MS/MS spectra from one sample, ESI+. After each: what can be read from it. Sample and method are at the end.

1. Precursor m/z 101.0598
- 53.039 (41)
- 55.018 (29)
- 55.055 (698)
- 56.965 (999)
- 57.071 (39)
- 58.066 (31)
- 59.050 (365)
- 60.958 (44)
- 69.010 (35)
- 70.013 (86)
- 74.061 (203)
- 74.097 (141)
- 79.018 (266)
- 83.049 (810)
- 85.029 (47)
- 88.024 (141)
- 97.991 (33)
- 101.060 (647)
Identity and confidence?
Ion formula C5H9O2+; adduct and structure open. May be an in-source fragment. Elutes at 1.7 min.
Peak formulas, by exact mass: 53.039 C4H5+ (CH4O2 lost); 55.055 C4H7+ (CH2O2 lost); 59.050 C3H7O+ (C2H2O lost); 83.049 C5H7O+ (H2O lost); 85.029 C4H5O2+ (CH4 lost); 101.060 C5H9O2+ precursor

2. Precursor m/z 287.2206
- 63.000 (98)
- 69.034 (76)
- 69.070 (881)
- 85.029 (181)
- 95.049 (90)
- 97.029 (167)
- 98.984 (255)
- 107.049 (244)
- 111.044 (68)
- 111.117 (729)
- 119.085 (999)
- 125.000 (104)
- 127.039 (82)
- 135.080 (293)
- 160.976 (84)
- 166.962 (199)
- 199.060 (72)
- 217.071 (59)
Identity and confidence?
[M+H]+ of C16H30O4, probably 2,2,4-Trimethyl-1,3-pentadienol diisobutyrate, CC(C)C(=O)OCC(C)(C)C(OC(=O)C(C)C)C(C)C. Elutes at 1.7 min.
Peak formulas, by exact mass: 69.034 C4H5O+; 69.070 C5H9+; 85.029 C4H5O2+; 95.049 C6H7O+; 97.029 C5H5O2+; 107.049 C7H7O+; 111.044 C6H7O2+; 111.117 C8H15+; 119.085 C9H11+; 127.039 C6H7O3+; 135.080 C9H11O+
Possible structures for C16H30O4 [M+H]+ (probability): 2,2,4-Trimethyl-1,3-pentadienol diisobutyrate, CC(C)C(=O)OCC(C)(C)C(OC(=O)C(C)C)C(C)C: 0.77; other: 0.23

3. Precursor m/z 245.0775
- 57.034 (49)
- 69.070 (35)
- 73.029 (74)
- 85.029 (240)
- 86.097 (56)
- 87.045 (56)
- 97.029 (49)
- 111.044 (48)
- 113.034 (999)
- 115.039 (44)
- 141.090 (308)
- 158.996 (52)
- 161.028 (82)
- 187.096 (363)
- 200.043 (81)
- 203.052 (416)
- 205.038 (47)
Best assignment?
Ion formula probably C12H14NaO4+. A better scan would help confirm this. Much of the strong signal is not assigned to this ion. Elutes at 1.6 min.

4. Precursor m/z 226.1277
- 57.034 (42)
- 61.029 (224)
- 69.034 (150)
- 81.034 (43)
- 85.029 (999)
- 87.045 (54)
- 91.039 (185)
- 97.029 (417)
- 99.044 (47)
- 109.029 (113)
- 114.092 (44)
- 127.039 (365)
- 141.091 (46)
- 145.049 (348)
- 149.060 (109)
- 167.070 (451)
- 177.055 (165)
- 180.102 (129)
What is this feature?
[M+NH4]+ of C8H16O6; a weak lead is Eleutheroside C, CCOC1OC(CO)C(O)C(O)C1O or something close to it. Class: Organooxygen compounds. Elutes at 1.6 min.
Peak formulas, by exact mass: 57.034 C3H5O+; 61.029 C2H5O2+; 69.034 C4H5O+; 81.034 C5H5O+; 85.029 C4H5O2+; 87.045 C4H7O2+; 91.039 C3H7O3+; 97.029 C5H5O2+; 99.044 C5H7O2+; 109.029 C6H5O2+; 127.039 C6H7O3+ (C2H13NO3 lost); 145.049 C6H9O4+ (C2H11NO2 lost)
Possible structures for C8H16O6 [M+NH4]+ (probability): Eleutheroside C, CCOC1OC(CO)C(O)C(O)C1O: 0.61; 5-ethoxy-2-(hydroxymethyl)oxane-3,4,5-triol, CCOC1(O)COC(CO)C(O)C1O: 0.05; other: 0.34

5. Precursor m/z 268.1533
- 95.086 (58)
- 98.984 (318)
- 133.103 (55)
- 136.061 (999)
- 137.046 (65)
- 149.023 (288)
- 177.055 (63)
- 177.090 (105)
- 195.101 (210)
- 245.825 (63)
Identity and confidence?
Ion formula probably C14H22NO4+. A better scan would help confirm this. Elutes at 1.7 min.

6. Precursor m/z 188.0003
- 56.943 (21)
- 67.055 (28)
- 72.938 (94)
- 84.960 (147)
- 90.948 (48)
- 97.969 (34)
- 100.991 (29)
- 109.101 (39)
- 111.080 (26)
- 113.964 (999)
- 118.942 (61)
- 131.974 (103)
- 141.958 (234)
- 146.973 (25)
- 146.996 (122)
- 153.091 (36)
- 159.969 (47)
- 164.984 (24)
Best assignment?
Likely inorganic or metal-containing ion. Elutes at 1.7 min.

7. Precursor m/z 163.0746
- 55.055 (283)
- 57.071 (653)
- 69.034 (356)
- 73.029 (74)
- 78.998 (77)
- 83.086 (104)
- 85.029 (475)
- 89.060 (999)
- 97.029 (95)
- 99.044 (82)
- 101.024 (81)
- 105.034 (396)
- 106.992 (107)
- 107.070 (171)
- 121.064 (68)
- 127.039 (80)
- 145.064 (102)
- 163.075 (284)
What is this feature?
Ion formula C10H11O2+; adduct and structure open. Elutes at 1.7 min.

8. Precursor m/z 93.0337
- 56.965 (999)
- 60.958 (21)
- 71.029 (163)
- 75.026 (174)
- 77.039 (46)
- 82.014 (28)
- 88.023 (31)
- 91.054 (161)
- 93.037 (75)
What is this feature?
Ion formula probably C6H5O+. Another ion of the same compound would help confirm this. Much of the strong signal is not assigned to this ion. Elutes at 1.7 min.

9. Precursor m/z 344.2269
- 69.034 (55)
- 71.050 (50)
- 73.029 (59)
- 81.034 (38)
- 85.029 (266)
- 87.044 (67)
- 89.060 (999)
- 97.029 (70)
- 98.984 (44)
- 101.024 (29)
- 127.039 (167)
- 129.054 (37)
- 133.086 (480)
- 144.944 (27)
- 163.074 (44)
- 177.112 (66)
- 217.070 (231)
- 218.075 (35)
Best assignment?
[M+NH4]+ of C14H30O8, probably heptaethylene glycol, OCCOCCOCCOCCOCCOCCOCCO. Elutes at 1.7 min.
Peak formulas, by exact mass: 69.034 C4H5O+; 71.050 C4H7O+; 73.029 C3H5O2+; 85.029 C4H5O2+; 87.044 C4H7O2+; 89.060 C4H9O2+ (piece *CCOCCO); 97.029 C5H5O2+; 127.039 C6H7O3+; 133.086 C6H13O3+ (piece *CCOCCOCCO); 163.074 C10H11O2+; 177.112 C8H17O4+ (piece *CCOCCOCCOCCO)
Possible structures for C14H30O8 [M+NH4]+ (probability): heptaethylene glycol, OCCOCCOCCOCCOCCOCCOCCO: 0.82; other: 0.18

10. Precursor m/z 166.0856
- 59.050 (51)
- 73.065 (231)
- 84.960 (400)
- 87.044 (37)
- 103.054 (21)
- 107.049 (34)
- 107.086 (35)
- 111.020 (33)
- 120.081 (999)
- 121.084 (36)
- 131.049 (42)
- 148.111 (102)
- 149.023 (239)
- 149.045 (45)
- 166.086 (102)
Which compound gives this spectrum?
[M+H]+ of C9H11NO2, probably Phenylalanine, NC(Cc1ccccc1)C(=O)O. Elutes at 1.6 min.
Peak formulas, by exact mass: 59.050 C3H7O+; 73.065 C4H9O+ (C5H3NO lost); 120.081 C8H10N+ phenylalanine immonium; 131.049 C9H7O+ (H2O + NH3 lost); 166.086 C9H12NO2+ precursor
Possible structures for C9H11NO2 [M+H]+ (probability): Phenylalanine, NC(Cc1ccccc1)C(=O)O: 0.86; other: 0.14

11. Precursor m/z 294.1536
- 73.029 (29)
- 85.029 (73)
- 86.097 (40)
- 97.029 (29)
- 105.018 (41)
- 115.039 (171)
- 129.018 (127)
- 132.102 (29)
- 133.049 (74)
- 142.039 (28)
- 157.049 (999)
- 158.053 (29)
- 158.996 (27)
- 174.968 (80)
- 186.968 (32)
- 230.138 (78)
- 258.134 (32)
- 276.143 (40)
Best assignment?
[M+NH4]+ of C12H20O7, probably Triethyl citrate, CCOC(=O)CC(O)(CC(=O)OCC)C(=O)OCC. Elutes at 1.6 min.
Peak formulas, by exact mass: 85.029 C4H5O2+; 105.018 C3H5O4+; 115.039 C5H7O3+; 129.018 C5H5O4+; 133.049 C5H9O4+; 157.049 C7H9O4+; 230.138 C11H20NO4+ (CH2O2 + H2O lost); 276.143 C12H22NO6+ (H2O lost)
Possible structures for C12H20O7 [M+NH4]+ (probability): Triethyl citrate, CCOC(=O)CC(O)(CC(=O)OCC)C(=O)OCC: 0.83; other: 0.17

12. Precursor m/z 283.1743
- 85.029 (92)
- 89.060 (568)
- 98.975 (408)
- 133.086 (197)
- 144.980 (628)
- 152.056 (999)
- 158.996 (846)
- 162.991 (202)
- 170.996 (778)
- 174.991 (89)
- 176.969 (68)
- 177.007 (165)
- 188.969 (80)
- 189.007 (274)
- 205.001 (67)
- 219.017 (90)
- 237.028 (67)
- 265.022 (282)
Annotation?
Ion formula C12H27O7+; adduct and structure open. A better scan would help confirm this. Much of the strong signal is not assigned to this ion. Elutes at 1.6 min.

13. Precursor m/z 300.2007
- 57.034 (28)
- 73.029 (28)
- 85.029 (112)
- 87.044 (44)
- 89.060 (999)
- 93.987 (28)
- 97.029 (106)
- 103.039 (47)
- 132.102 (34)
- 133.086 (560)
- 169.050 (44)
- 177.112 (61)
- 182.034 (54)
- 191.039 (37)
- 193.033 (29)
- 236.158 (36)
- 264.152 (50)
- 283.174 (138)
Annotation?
[M+NH4]+ of C12H26O7, probably Hexaethylene glycol, OCCOCCOCCOCCOCCOCCO. Elutes at 1.6 min.
Peak formulas, by exact mass: 85.029 C4H5O2+; 87.044 C4H7O2+; 89.060 C4H9O2+ (piece *CCOCCO); 97.029 C5H5O2+; 103.039 C4H7O3+; 133.086 C6H13O3+ (piece *CCOCCOCCO); 283.174 C12H27O7+ (NH3 lost)
Possible structures for C12H26O7 [M+NH4]+ (probability): Hexaethylene glycol, OCCOCCOCCOCCOCCOCCO: 0.88; other: 0.12

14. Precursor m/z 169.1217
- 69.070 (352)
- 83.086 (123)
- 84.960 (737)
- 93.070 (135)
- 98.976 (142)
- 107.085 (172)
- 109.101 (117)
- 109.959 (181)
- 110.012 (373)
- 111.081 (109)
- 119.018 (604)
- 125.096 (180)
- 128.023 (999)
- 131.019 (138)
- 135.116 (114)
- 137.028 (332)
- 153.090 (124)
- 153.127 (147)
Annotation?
C10H17O2+; most likely C10H16O2 as [M+H]+. No structure assigned. Much of the strong signal is not assigned to this ion. Elutes at 1.7 min.

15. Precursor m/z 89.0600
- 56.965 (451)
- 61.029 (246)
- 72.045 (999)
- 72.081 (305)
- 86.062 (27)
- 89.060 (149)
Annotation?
Ion formula C4H9O2+; adduct and structure open. A better scan would help confirm this. Much of the strong signal is not assigned to this ion. Elutes at 1.7 min.

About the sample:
Listed for the study as a whole: Bacteria, Fungi
Mass spectrometer: Q Exactive Plus
Study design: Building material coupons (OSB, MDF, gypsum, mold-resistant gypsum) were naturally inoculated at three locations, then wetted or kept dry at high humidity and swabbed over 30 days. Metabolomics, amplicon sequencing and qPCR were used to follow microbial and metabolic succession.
Material: building material coupon swab
Setting: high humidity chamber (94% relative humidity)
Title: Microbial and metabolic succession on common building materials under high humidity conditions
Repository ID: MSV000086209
